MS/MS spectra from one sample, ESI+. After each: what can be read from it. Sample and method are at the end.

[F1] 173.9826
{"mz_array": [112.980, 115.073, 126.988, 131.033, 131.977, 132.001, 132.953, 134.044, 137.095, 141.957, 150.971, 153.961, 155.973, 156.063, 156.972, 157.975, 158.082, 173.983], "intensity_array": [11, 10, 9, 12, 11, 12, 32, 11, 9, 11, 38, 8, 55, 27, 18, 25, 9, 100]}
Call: Reads as inorganic or metal-containing ion. This scan alone may not settle the call. Observed at 0.5 min.

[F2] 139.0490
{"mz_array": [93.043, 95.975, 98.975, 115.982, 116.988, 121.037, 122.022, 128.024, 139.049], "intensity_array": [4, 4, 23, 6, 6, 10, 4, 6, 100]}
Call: The ion is C6H7N2O2+. This scan alone may not settle the call. Observed at 0.5 min.

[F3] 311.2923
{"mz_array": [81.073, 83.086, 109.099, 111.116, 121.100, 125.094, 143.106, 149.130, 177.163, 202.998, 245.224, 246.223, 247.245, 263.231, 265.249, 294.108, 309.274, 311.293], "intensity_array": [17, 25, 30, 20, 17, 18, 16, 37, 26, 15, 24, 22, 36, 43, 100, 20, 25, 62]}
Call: Best ion formula, uncertain: C20H39O2+. Much of the strong signal is not assigned to this ion. Observed at 0.5 min.

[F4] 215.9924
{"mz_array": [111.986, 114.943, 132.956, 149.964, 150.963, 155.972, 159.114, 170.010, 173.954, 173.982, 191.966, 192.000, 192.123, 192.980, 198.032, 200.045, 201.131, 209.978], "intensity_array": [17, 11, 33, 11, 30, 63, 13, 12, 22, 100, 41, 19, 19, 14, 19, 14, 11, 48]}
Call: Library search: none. No formula scored well. Losses from the precursor: C2H2O to 173.982, C2H4O2 to 155.972. Observed at 0.5 min.

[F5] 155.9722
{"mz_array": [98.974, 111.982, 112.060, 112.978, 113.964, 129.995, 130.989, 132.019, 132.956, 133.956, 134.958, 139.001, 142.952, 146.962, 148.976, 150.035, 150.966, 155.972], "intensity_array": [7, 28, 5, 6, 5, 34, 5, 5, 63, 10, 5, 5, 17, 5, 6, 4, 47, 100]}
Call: Reads as inorganic or metal-containing ion. Observed at 0.7 min.

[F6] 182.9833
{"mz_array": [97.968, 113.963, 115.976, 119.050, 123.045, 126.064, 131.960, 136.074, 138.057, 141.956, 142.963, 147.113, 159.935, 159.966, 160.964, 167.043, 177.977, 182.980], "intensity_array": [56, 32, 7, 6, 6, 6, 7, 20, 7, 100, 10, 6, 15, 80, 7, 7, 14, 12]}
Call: Reads as inorganic or metal-containing ion. This scan alone may not settle the call. Observed at 0.7 min.

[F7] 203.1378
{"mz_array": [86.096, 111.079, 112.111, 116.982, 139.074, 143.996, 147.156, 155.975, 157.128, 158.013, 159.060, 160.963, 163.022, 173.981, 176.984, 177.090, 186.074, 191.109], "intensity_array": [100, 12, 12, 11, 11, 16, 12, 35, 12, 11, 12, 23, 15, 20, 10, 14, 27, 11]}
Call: The ion is C9H19N2O3+. This scan alone may not settle the call. Much of the strong signal is not assigned to this ion. Observed at 0.7 min.

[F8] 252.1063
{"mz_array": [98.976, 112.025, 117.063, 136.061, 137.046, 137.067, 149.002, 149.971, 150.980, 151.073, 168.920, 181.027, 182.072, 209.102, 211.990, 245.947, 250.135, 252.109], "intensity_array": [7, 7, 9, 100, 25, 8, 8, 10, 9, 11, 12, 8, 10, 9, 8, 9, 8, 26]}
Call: [M+H]+ of C10H13N5O3; a weak lead is Deoxyadenosine, Nc1ncnc2c1ncn2C1CC(O)C(CO)O1 or something close to it. This scan alone may not settle the call. Observed at 0.8 min.
Chance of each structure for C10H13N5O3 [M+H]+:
  0.09 cordycepin, Nc1ncnc2c1ncn2C1OC(CO)CC1O
  0.04 Deoxyadenosine, Nc1ncnc2c1ncn2C1CC(O)C(CO)O1
  0.87 other
Peak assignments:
  136.061: C5H6N5+
  137.046: C5H5N4O+
  209.102: C9H13N4O2+
  252.109: precursor

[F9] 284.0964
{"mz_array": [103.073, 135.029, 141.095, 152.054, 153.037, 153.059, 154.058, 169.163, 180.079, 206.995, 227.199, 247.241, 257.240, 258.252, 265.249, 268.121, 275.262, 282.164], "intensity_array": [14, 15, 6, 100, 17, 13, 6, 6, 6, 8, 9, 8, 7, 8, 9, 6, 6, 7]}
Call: Ion C10H14N5O5+, likely [M+H]+ of C10H13N5O5; structure open. This scan alone may not settle the call. Observed at 0.9 min.
Peak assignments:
  152.054: C4H10NO5+

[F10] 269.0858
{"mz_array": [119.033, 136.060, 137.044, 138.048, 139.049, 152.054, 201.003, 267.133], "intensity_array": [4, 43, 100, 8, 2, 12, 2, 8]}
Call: [M+H]+ of C10H12N4O5, probably Inosine, O=c1nc[nH]c2c1ncn2C1OC(CO)C(O)C1O. Likely class: Purine nucleosides. Observed at 1.0 min.
Chance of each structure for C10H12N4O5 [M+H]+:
  0.87 Inosine, O=c1nc[nH]c2c1ncn2C1OC(CO)C(O)C1O
  0.13 other
Peak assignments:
  119.033: C4H7O4+
  136.060: C4H10NO4+
  137.044: C4H9O5+
  152.054: C4H10NO5+

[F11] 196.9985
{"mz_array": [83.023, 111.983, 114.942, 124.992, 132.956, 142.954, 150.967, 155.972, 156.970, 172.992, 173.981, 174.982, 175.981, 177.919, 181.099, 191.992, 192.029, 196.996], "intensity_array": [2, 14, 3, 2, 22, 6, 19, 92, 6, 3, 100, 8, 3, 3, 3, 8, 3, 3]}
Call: Reads as inorganic or metal-containing ion. Observed at 1.0 min.

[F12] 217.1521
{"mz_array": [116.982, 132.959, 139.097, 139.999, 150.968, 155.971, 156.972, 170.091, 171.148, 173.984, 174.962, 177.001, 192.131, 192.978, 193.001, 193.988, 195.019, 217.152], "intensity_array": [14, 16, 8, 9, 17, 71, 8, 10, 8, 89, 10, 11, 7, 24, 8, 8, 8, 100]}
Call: Best ion formula, uncertain: C10H21N2O3+. This scan alone may not settle the call. Much of the strong signal is not assigned to this ion. Observed at 1.1 min.

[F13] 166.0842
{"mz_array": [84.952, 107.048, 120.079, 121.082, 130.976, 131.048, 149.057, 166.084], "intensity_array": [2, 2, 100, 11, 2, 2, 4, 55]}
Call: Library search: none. Formula candidates: C7H13NNaO2+ (55% of fragment height). Losses from the precursor: CH2O2 to 120.079. Observed at 1.1 min.

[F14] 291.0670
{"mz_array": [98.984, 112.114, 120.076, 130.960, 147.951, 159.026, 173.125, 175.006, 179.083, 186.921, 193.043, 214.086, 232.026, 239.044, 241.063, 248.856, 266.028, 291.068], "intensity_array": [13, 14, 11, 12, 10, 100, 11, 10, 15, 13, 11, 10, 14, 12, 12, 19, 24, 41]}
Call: The ion is C10H12N4NaO5+. This ion alone may not settle the call. Observed at 1.1 min.

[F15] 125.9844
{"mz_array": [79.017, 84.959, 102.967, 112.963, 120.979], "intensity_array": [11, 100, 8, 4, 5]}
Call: Reads as calcium adduct ion (CaC3H4NO2+). Observed at 1.1 min.

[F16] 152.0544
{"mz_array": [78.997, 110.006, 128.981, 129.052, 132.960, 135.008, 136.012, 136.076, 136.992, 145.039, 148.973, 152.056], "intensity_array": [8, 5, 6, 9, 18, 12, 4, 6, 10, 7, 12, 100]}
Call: The ion is C4H10NO5+. This scan alone may not settle the call. Observed at 1.1 min.

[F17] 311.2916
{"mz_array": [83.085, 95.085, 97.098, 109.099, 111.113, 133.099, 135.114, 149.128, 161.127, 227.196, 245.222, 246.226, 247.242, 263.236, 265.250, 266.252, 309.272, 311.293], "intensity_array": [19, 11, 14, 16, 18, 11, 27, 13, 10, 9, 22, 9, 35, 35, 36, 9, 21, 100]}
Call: The ion is C20H39O2+. This scan alone may not settle the call. Observed at 1.2 min.

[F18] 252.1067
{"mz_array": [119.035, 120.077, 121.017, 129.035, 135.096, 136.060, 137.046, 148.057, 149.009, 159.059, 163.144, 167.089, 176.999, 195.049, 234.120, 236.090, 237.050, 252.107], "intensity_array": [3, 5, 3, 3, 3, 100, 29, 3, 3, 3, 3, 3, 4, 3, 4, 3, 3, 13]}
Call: The ion is C10H14N5O3+. This scan alone may not settle the call. Observed at 1.2 min.
Chance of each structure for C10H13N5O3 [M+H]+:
  0.20 Deoxyadenosine, Nc1ncnc2c1ncn2C1CC(O)C(CO)O1
  0.12 cordycepin, Nc1ncnc2c1ncn2C1OC(CO)CC1O
  0.04 Oxetanocin A, Nc1ncnc2c1ncn2C1OC(CO)C1CO
  0.64 other
Peak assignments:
  120.077: C3H10N3O2+
  137.046: C5H5N4O+
  252.107: precursor

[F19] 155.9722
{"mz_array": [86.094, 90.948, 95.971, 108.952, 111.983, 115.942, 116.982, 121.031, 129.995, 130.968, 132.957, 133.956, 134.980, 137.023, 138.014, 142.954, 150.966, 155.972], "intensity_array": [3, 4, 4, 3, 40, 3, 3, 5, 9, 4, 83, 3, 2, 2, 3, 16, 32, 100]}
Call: Reads as inorganic or metal-containing ion. Observed at 1.2 min.

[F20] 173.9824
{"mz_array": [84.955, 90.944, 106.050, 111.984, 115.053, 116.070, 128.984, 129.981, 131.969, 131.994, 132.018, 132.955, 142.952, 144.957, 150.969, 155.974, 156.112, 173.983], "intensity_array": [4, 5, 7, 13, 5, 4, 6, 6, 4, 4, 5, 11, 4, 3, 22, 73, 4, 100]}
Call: Reads as inorganic or metal-containing ion. Observed at 1.3 min.

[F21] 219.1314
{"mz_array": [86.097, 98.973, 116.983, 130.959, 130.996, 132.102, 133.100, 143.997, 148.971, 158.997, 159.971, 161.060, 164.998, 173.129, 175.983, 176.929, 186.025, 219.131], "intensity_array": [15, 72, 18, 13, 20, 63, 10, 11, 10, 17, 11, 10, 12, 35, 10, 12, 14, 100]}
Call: The ion is C9H19N2O4+. This scan alone may not settle the call. Observed at 1.3 min.

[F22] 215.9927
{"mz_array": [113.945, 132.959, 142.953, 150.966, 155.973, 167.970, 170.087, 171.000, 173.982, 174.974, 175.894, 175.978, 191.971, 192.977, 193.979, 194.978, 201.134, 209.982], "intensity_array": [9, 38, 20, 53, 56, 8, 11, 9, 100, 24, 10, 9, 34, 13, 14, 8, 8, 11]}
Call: Reads as inorganic or metal-containing ion. This scan alone may not settle the call. Observed at 1.3 min.

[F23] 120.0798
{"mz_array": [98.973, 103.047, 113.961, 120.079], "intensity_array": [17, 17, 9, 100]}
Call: Best ion formula, uncertain: C8H10N+. May be an in-source fragment. Observed at 1.3 min.

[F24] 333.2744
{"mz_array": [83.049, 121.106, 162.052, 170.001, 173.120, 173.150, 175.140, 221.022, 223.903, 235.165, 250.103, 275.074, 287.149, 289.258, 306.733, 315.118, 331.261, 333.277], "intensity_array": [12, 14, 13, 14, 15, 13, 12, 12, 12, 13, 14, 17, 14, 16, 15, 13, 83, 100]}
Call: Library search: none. Formula candidates: C17H37N2O4+ (44% of fragment height). Observed at 1.4 min.

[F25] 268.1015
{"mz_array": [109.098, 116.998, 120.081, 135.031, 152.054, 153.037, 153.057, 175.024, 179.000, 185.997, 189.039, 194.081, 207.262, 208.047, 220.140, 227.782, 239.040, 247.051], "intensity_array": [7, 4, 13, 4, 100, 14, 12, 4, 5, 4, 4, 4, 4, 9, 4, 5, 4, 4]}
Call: Ion C10H14N5O4+, likely [M+H]+ of C10H13N5O4; structure open. This scan alone may not settle the call. Observed at 1.4 min.
Chance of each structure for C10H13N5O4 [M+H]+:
  0.16 2'-Deoxyguanosine, N=c1nc(O)c2ncn(C3CC(O)C(CO)O3)c2[nH]1
  0.06 Oxetanocin G, N=c1nc(O)c2ncn(C3OC(CO)C3CO)c2[nH]1
  0.04 Nc1nc(=O)c2ncn(C3OC(CO)CC3O)c2[nH]1
  0.74 other
Peak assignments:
  120.081: C8H10N+
  208.047: C7H6N5O3+

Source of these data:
Organism: Mus musculus
MS platform: maXis
Preparation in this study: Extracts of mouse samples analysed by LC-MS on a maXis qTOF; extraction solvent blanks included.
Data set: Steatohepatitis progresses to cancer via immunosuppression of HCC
